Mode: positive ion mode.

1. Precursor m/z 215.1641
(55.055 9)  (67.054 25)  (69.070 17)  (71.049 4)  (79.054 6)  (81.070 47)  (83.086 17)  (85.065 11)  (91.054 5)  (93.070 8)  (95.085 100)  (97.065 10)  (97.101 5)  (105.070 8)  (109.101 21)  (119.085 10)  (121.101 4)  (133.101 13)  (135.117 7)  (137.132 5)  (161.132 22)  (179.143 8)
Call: Ion C12H23O3+, likely [M+H]+ of C12H22O3; structure open. Elutes at 3.9 min.
Fragment ions: 55.055 C4H7+ loss of C8H16O3; 67.054 C5H7+ loss of C7H16O3; 69.070 C5H9+ loss of C7H14O3; 71.049 C4H7O+ loss of C8H16O2; 79.054 C6H7+ loss of C6H16O3; 81.070 C6H9+ loss of C6H14O3; 83.086 C6H11+ loss of C6H12O3; 85.065 C5H9O+ loss of C7H14O2; 91.054 C7H7+ loss of C5H16O3; 93.070 C7H9+ loss of C5H14O3; 95.085 C7H11+ loss of C5H12O3; 97.065 C6H9O+ loss of C6H14O2; 97.101 C7H13+ loss of C5H10O3; 105.070 C8H9+ loss of C4H14O3; 109.101 C8H13+ loss of C4H10O3; 119.085 C9H11+ loss of C3H12O3; 133.101 C10H13+ loss of C2H10O3; 135.117 C10H15+ loss of C2H8O3; 137.132 C10H17+ loss of C2H6O3; 161.132 C12H17+ loss of 3 H2O; 179.143 C12H19O+ loss of 2 H2O

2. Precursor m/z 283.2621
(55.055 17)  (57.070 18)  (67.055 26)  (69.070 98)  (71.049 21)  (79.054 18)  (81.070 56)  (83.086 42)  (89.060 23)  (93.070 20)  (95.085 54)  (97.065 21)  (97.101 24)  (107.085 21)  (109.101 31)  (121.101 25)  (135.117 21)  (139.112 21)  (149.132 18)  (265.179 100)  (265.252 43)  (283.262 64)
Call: Ion C18H35O2+, likely [M+H]+ of C18H34O2; structure open. Elutes at 3.7 min.
Fragment ions: 55.055 C4H7+; 57.070 C4H9+; 67.055 C5H7+; 69.070 C5H9+; 71.049 C4H7O+; 79.054 C6H7+; 81.070 C6H9+; 83.086 C6H11+; 93.070 C7H9+ loss of C11H26O2; 95.085 C7H11+ loss of C11H24O2; 97.065 C6H9O+ loss of C12H26O; 97.101 C7H13+ loss of C11H22O2; 107.085 C8H11+ loss of C10H24O2; 109.101 C8H13+ loss of C10H22O2; 135.117 C10H15+ loss of C8H20O2; 139.112 C9H15O+ loss of C9H20O; 149.132 C11H17+ loss of C7H18O2; 265.252 C18H33O+ loss of H2O; 283.262 C18H35O2+ precursor

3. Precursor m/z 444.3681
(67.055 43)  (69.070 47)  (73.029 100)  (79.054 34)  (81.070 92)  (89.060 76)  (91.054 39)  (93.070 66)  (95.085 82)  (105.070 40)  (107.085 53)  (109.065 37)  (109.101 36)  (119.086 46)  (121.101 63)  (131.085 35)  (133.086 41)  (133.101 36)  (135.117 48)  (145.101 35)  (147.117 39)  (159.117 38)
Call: Best ion formula, uncertain: C25H50NO5+. A better scan would help confirm this. Elutes at 4.2 min.
Fragment ions: 67.055 C5H7+; 69.070 C5H9+; 73.029 C3H5O2+; 79.054 C6H7+; 81.070 C6H9+; 91.054 C7H7+; 93.070 C7H9+; 95.085 C7H11+; 105.070 C8H9+; 107.085 C8H11+; 109.065 C7H9O+; 109.101 C8H13+; 119.086 C9H11+; 131.085 C10H11+; 133.101 C10H13+; 135.117 C10H15+; 145.101 C11H13+; 147.117 C11H15+; 159.117 C12H15+

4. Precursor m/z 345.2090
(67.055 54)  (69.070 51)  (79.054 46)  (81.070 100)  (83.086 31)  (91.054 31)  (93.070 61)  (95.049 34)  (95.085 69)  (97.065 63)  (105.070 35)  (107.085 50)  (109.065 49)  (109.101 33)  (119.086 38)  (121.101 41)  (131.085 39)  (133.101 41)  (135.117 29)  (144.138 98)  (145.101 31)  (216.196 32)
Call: By mass alone: 145.101 C11H13+, 135.117 C10H15+, 133.101 C10H13+, 131.085 C10H11+, 119.086 C9H11+, 109.101 C8H13+, 107.085 C8H11+, 105.070 C8H9+, 95.085 C7H11+, 93.070 C7H9+, 91.054 C7H7+, 83.086 C6H11+, 81.070 C6H9+, 79.054 C6H7+, 69.070 C5H9+, 67.055 C5H7+. Often a marker: 91.054 (benzyl or tropylium); isomers are possible. Elutes at 3.2 min.

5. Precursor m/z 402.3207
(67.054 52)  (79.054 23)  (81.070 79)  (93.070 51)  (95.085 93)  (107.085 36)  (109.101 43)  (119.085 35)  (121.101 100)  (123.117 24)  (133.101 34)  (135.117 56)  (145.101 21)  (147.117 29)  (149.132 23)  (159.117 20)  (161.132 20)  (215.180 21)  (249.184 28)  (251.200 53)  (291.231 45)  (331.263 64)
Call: Ion C22H44NO5+, likely [M+NH4]+ of C22H40O5; structure open. Elutes at 3.7 min.
Fragment ions: 67.054 C5H7+; 79.054 C6H7+; 81.070 C6H9+; 93.070 C7H9+; 95.085 C7H11+; 107.085 C8H11+; 109.101 C8H13+; 119.085 C9H11+; 123.117 C9H15+; 133.101 C10H13+; 135.117 C10H15+; 145.101 C11H13+; 147.117 C11H15+; 149.132 C11H17+; 159.117 C12H15+; 161.132 C12H17+; 215.180 C16H23+ loss of C6H21NO5; 291.231 C19H31O2+ loss of C3H13NO3; 331.263 C22H35O2+ loss of H9NO3

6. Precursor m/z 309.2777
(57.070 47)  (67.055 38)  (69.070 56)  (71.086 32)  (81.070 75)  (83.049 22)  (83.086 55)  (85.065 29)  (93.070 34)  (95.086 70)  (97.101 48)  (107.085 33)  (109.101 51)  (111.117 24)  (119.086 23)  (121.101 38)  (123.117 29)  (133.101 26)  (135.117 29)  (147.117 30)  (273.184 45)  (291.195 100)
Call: Composition C20H37O2+; not identified further. Elutes at 4.0 min.
Fragment ions: 57.070 C4H9+; 67.055 C5H7+; 69.070 C5H9+; 71.086 C5H11+; 81.070 C6H9+; 83.049 C5H7O+; 83.086 C6H11+; 85.065 C5H9O+; 93.070 C7H9+; 95.086 C7H11+; 97.101 C7H13+; 107.085 C8H11+; 109.101 C8H13+; 111.117 C8H15+ loss of C12H22O2; 119.086 C9H11+ loss of C11H26O2; 123.117 C9H15+ loss of C11H22O2; 133.101 C10H13+ loss of C10H24O2; 135.117 C10H15+ loss of C10H22O2; 147.117 C11H15+ loss of C9H22O2

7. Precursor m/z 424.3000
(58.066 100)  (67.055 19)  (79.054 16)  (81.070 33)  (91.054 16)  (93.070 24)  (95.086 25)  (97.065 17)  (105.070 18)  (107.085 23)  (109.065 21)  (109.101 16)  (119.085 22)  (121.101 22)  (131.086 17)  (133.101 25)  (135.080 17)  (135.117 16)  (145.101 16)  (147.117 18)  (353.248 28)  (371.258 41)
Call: By mass alone: 147.117 C11H15+, 145.101 C11H13+, 135.117 C10H15+, 133.101 C10H13+, 131.086 C10H11+, 119.085 C9H11+, 109.101 C8H13+, 107.085 C8H11+, 105.070 C8H9+, 95.086 C7H11+, 93.070 C7H9+, 91.054 C7H7+, 81.070 C6H9+, 79.054 C6H7+, 67.055 C5H7+, 58.066 C3H8N+. Often a marker: 91.054 (benzyl or tropylium); isomers are possible. Elutes at 3.6 min.

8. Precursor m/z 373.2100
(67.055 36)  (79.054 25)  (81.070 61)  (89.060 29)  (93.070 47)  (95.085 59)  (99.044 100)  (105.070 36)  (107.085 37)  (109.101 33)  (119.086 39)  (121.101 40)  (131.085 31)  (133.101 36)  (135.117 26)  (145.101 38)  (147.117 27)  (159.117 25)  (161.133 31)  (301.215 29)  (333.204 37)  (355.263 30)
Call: By mass alone: 161.133 C12H17+, 159.117 C12H15+, 147.117 C11H15+, 145.101 C11H13+, 135.117 C10H15+, 133.101 C10H13+, 131.085 C10H11+, 119.086 C9H11+, 109.101 C8H13+, 107.085 C8H11+, 105.070 C8H9+, 95.085 C7H11+, 93.070 C7H9+, 89.060 C4H9O2+, 81.070 C6H9+, 79.054 C6H7+, 67.055 C5H7+. Often a marker: 89.060 (polyethylene glycol unit); isomers are possible. Elutes at 4.2 min.

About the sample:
Source given for the study: environmental samples
MS platform: Q Exactive
Study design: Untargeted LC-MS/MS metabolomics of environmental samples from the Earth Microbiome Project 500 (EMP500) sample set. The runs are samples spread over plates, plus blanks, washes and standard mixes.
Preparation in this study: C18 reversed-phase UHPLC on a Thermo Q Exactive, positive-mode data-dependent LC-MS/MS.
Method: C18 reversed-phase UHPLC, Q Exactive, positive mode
Project: EMP 500 Metabolomics
